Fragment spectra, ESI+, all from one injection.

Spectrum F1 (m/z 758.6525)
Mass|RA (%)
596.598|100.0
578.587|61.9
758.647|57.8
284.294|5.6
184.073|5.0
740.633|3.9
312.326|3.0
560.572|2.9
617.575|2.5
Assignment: Fragment formulas: 596.598 C38H78NO3+, 578.587 C38H76NO2+, 284.294 C18H38NO+. Likely the lipid HexCer 38:0;O2 (C44H87NO8, [M+H]+). Estimated probability 0.85. Retention 7.6 min.

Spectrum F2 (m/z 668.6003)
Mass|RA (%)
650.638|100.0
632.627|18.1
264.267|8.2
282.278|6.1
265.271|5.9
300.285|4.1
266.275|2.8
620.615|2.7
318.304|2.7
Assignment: Ion formula C42H79NNaO3+; adduct and structure open. Another ion of the same compound would help confirm this. Retention 8.1 min.

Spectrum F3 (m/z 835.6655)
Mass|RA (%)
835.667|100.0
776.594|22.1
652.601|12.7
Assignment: Lipid SM 42:2;O2 (C47H93N2O6P, [M+Na]+); chains and positions are not fixed. Estimated probability 0.95. Retention 7.7 min.

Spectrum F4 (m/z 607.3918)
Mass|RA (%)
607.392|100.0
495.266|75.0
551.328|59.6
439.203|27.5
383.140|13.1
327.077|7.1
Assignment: Assigned ions: 551.328 C34H48O4P+, 495.266 C30H40O4P+. Likely formula C38H55O4P ([M+H]+, ion C38H56O4P+). Estimated probability 0.87. Retention 7.6 min.
Ranked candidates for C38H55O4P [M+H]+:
CC(C)(C)c1ccc(OP(=O)(Oc2ccc(C(C)(C)C)cc2C(C)(C)C)Oc2ccc(C(C)(C)C)cc2C(C)(C)C)cc1 (in silico): 0.16
(2-tert-butylphenyl) bis(2,4-ditert-butylphenyl) phosphate, CC(C)(C)c1ccc(OP(=O)(Oc2ccccc2C(C)(C)C)Oc2ccc(C(C)(C)C)cc2C(C)(C)C)c(C(C)(C)C)c1: 0.04
not listed: 0.80

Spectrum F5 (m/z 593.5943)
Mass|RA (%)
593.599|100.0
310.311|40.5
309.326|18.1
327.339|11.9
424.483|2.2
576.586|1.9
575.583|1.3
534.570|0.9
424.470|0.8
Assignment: Fragment formulas: 327.339 C20H43N2O+, 310.311 C20H40NO+, 309.326 C20H41N2+. Likely CCCCCCCCCCCCCCCCCC(=O)NCCNC(=O)CCCCCCCCCCCCCCCCC or a close isomer (C38H76N2O2, [M+H]+). Estimated probability 0.74. Retention 8.2 min.
Ranked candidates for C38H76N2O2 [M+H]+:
CCCCCCCCCCCCCCCCCC(=O)NCCNC(=O)CCCCCCCCCCCCCCCCC: 0.74
not listed: 0.26

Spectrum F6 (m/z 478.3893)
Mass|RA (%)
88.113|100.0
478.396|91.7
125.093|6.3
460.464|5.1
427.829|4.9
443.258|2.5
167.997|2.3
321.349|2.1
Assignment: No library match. Ranked ion formulas (unconfirmed): C29H52NO4+ (50% of fragment height). If right, neutral C29H51NO4, [M+H]+. Small ions: 88.113 C5H14N+. Retention 8.1 min.

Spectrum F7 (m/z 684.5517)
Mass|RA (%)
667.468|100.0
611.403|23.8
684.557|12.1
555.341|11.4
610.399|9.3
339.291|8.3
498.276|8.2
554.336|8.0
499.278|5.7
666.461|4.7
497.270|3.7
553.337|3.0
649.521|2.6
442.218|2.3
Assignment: Ion formula probably C43H74NO5+. Some main peaks are unassigned, so the spectrum may be mixed. Retention 7.6 min.

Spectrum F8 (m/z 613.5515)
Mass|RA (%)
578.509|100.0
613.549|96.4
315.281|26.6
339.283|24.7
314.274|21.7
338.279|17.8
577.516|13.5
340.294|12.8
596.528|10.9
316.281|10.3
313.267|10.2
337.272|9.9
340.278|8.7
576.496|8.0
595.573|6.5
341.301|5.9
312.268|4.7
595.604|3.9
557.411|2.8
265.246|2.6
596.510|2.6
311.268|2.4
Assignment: Assigned ions: 596.528 C36H70NO5+, 578.509 C36H68NO4+, 315.281 C21H35N2+, 312.268 C22H34N+. Ion formula probably C36H73N2O5+. Estimated probability 0.59. Retention 7.6 min.

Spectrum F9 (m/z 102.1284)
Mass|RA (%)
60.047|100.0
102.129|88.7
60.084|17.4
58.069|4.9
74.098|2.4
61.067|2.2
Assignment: Ion formula probably C6H16N+. Retention 8.0 min.

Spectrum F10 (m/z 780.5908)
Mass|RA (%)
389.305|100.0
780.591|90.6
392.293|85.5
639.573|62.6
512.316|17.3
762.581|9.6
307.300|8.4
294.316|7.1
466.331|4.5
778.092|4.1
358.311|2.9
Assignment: Fragments: 762.581 C45H81NO6P+, 639.573 C43H75O3+, 512.316 C27H47NO6P+, 389.305 C25H41O3+, 307.300 C21H39O+, 294.316 C20H40N+. A weak lead: PE O-40:5, C45H82NO7P, [M+H]+. Estimated probability 0.52. Retention 7.6 min.

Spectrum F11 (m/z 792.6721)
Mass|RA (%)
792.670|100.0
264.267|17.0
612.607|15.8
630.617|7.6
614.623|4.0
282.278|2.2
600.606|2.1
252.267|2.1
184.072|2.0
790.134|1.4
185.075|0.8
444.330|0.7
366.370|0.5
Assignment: Fragments: 612.607 C42H78NO+, 264.267 C18H34N+. A weak lead: HexCer 42:2;O2, C48H91NO8, [M+H-H2O]+. Estimated probability 0.60. Retention 7.9 min.

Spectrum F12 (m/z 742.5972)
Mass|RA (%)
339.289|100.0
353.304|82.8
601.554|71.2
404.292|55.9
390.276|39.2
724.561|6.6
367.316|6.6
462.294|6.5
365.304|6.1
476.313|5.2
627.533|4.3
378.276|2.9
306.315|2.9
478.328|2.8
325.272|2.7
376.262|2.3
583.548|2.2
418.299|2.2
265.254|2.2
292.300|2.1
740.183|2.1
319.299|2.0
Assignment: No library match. Ranked ion formulas (unconfirmed): C46H80NO6+ (94% of fragment height). Retention 7.5 min.

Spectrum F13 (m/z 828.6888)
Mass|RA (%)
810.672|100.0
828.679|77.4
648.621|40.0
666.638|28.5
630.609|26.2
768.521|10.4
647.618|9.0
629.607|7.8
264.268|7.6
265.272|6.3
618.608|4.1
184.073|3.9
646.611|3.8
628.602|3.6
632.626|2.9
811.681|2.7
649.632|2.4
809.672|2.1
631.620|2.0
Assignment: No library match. Formula: undetermined. Precursor loses H2O to 810.672, C6H10O5 to 666.638, C6H12O6 to 648.621. Retention 7.7 min.

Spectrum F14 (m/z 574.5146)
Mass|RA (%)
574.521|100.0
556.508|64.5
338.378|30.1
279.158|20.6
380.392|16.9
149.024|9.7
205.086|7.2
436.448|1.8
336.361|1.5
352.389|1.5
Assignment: A weak lead: Cer 35:1;O2, C35H69NO3, [M+Na]+. Another ion of the same compound would help confirm this. Estimated probability 0.53. Retention 8.0 min.

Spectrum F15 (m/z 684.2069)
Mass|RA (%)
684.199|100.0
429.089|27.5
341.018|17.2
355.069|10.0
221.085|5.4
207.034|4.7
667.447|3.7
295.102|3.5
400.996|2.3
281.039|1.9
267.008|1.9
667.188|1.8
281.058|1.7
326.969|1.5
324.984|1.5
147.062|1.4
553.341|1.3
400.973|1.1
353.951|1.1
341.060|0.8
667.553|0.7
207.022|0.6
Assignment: Reads as siloxane background ion. Estimated probability 0.95. Retention 8.1 min.

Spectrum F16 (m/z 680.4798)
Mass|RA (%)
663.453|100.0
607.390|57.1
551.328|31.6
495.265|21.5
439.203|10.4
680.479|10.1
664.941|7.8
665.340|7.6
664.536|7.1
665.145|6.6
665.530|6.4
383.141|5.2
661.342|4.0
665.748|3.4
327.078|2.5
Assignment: Assigned ions: 663.453 C42H64O4P+, 607.390 C38H56O4P+, 551.328 C34H48O4P+, 495.265 C30H40O4P+. [M+NH4]+ of C42H63O4P; best candidate, uncertain: Tris(2,4-di-tert-butylphenyl)phosphate, CC(C)(C)c1ccc(OP(=O)(Oc2ccc(C(C)(C)C)cc2C(C)(C)C)Oc2ccc(C(C)(C)C)cc2C(C)(C)C)c(C(C)(C)C)c1. Estimated probability 0.60. Retention 7.6 min.
Ranked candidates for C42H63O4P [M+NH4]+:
Tris(2,4-di-tert-butylphenyl)phosphate, CC(C)(C)c1ccc(OP(=O)(Oc2ccc(C(C)(C)C)cc2C(C)(C)C)Oc2ccc(C(C)(C)C)cc2C(C)(C)C)c(C(C)(C)C)c1: 0.60
tris(3,5-ditert-butylphenyl) phosphate, CC(C)(C)c1cc(OP(=O)(Oc2cc(C(C)(C)C)cc(C(C)(C)C)c2)Oc2cc(C(C)(C)C)cc(C(C)(C)C)c2)cc(C(C)(C)C)c1: 0.04
not listed: 0.36

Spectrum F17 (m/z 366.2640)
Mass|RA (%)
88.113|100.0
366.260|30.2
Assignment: Ion formula probably C21H36NO4+. This scan alone may not settle the call. Estimated probability 0.84. Retention 8.1 min.

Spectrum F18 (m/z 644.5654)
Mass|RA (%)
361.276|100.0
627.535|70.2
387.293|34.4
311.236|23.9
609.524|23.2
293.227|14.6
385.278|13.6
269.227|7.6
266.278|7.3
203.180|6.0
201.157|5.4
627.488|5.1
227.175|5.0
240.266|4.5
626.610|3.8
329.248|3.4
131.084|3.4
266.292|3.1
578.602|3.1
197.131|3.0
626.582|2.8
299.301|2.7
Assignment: Fragment formulas: 627.535 C41H71O4+, 361.276 C23H37O3+, 311.236 C22H31O+. Ion formula probably C41H74NO4+. Retention 8.0 min.

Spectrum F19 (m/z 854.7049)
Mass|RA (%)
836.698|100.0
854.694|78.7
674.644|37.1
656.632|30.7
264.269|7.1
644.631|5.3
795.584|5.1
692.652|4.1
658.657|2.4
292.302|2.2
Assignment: Peaks explained: 836.698 C50H94NO8+, 692.652 C44H86NO4+, 674.644 C44H84NO3+, 656.632 C44H82NO2+, 644.631 C43H82NO2+, 264.269 C18H34N+. A weak lead: HexCer 44:2;O3, C50H95NO9, [M+H]+. Estimated probability 0.51. Retention 8.2 min.

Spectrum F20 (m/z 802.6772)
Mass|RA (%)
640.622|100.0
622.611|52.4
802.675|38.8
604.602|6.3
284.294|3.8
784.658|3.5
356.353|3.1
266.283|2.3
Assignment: Fragment formulas: 640.622 C40H82NO4+, 622.611 C40H80NO3+, 604.602 C40H78NO2+. Likely the lipid HexCer 40:0;O3 (C46H91NO9, [M+H]+). Estimated probability 0.80. Retention 7.9 min.

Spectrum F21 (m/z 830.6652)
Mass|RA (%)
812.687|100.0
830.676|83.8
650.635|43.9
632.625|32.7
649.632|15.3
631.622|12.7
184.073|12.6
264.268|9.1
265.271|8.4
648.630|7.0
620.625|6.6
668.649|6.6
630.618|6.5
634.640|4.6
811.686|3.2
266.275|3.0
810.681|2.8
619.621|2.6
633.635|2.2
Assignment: Ion formula probably C47H93NO8P+. This scan alone may not settle the call. Estimated probability 0.87. Retention 8.2 min.

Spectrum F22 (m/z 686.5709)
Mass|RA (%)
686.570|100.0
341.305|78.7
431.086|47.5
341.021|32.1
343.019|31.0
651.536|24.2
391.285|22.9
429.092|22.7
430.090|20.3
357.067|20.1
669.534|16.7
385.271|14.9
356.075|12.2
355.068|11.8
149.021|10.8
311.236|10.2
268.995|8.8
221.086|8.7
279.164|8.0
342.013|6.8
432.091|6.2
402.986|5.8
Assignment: Ion formula C43H76NO5+; adduct and structure open. Retention 8.0 min.

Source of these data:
Species: Mus musculus
Sample: time: 24 weeks of age; strain: C57BL/6; treatment: high-fat diet plus streptozotocin, diet reversed to control; material: dorsal root ganglia
Project: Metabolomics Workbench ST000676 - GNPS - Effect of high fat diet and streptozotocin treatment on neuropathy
